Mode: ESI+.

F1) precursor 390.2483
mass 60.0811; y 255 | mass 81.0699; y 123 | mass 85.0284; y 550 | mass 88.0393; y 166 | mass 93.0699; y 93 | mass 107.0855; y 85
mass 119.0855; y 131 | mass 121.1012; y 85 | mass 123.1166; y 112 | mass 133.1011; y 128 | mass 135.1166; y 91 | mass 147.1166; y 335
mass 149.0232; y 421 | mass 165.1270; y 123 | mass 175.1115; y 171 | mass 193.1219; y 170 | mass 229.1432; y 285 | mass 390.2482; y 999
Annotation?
Likely formula C19H35NO7 ([M+H]+, ion C19H36NO7+). Eluted at 2.9 min.

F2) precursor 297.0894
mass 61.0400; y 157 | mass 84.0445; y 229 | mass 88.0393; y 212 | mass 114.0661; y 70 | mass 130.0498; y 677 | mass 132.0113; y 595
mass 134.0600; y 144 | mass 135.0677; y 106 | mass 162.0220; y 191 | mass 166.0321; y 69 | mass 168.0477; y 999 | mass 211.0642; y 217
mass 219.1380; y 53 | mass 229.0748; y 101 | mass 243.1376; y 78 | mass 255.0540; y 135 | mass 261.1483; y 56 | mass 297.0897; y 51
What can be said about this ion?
Neutral losses: C5H7NO3 to 168.0477. By mass alone: 130.0498 C5H8NO3+, 88.0393 C3H6NO2+, 84.0445 C4H6NO+. Commonly read as 84.0445 (glutamate or glutamine fragment), though other structures fit. Formula candidates: C13H17N2O4S+, score 0.14. Eluted at 3.0 min.

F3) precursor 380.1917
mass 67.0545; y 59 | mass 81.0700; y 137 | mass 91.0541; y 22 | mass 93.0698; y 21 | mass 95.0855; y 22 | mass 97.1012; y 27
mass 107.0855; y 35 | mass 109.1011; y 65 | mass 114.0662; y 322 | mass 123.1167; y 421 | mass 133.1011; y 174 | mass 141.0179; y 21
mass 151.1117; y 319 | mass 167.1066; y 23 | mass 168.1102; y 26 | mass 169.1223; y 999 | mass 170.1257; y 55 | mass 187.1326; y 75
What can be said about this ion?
Likely formula C16H26O9 ([M+NH4]+, ion C16H30NO9+). This scan alone may not settle the call. Eluted at 3.0 min.

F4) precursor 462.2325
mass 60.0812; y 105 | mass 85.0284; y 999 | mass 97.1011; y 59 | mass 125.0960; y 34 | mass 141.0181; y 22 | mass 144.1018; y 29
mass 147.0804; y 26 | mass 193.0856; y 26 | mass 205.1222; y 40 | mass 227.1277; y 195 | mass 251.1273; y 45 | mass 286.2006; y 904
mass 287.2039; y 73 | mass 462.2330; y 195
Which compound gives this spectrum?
Neutral losses: C6H8O6 to 286.2006. Likely formula C21H35NO10 ([M+H]+, ion C21H36NO10+). Likely class: Fatty Acyls. Eluted at 3.0 min.

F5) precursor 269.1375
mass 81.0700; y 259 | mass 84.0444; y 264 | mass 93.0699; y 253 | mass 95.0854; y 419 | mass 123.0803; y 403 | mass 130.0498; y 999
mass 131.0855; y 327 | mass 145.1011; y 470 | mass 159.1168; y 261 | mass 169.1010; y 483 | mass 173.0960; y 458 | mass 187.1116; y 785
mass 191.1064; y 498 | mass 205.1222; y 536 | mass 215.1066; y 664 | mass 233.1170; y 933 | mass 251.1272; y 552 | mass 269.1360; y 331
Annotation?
Neutral losses: H2O to 251.1272, 2 H2O to 233.1170, 3 H2O to 215.1066, CH2O2 + H2O to 205.1222. Ion formula probably C14H21O5+. This scan alone may not settle the call. Eluted at 3.0 min.

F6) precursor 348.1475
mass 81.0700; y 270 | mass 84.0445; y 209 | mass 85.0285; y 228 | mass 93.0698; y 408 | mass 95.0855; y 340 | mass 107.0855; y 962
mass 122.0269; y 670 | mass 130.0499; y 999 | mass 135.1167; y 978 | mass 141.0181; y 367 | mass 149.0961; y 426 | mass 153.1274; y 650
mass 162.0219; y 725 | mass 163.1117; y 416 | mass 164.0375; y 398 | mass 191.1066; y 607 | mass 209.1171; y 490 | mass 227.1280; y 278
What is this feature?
Ion formula probably C15H26NO6S+. This ion alone may not settle the call. Eluted at 3.0 min.

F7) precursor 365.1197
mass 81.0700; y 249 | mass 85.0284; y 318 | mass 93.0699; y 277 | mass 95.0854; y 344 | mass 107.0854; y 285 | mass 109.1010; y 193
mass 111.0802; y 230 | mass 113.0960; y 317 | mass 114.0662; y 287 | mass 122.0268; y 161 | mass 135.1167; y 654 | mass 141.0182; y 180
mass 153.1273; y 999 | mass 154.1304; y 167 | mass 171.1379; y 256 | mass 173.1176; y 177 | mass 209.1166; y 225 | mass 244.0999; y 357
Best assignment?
Likely formula C14H24N2O5S2 ([M+H]+, ion C14H25N2O5S2+). This scan alone may not settle the call. Eluted at 3.0 min.

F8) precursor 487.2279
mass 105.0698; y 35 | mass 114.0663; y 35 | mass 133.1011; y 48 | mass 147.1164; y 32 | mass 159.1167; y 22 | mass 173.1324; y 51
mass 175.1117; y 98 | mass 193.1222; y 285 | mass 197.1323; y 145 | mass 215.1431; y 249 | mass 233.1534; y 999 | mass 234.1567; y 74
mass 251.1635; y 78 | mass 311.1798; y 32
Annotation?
By mass alone: 173.1324 C13H17+. Formula candidates: C22H35N2O10+, score 0.42. Eluted at 3.0 min.

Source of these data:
Sample origin: Homo sapiens
Acquired on: Q Exactive
Preparation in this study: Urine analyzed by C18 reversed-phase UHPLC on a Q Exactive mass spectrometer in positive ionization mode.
Sample: material: urine; clinical group: healthy; method: C18 RP-UHPLC positive mode, Q Exactive
Title: SEED Grants - - Urine
Repository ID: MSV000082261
